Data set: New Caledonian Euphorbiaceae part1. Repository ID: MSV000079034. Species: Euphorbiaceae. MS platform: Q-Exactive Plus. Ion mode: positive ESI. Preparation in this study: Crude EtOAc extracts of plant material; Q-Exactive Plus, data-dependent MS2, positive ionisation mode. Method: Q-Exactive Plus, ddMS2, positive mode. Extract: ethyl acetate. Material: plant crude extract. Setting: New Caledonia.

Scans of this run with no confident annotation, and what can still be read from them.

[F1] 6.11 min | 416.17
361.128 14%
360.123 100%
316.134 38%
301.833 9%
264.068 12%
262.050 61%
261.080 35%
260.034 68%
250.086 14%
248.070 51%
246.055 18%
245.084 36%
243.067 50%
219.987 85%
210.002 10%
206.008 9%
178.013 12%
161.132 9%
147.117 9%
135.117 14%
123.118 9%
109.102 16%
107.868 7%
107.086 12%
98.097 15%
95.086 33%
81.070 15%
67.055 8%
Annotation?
Low-mass fragments fit 147.117 C11H15+, 109.102 C8H13+, 107.086 C8H11+, 98.097 C6H12N+, 95.086 C7H11+, 81.070 C6H9+, 67.055 C5H7+.

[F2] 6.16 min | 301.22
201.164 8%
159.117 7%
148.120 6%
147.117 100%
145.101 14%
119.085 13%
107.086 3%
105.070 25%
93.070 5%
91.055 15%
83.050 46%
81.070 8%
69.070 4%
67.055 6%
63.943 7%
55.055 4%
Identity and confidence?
Low-mass fragments fit 91.055 C7H7+, 83.050 C5H7O+, 81.070 C6H9+, 67.055 C5H7+.

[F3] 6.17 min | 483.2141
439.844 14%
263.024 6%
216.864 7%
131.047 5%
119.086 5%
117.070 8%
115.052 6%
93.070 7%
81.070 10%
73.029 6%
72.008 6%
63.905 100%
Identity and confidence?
Low-mass fragments fit 119.086 C9H11+, 93.070 C7H9+, 81.070 C6H9+, 72.008 C2H2NO2+.
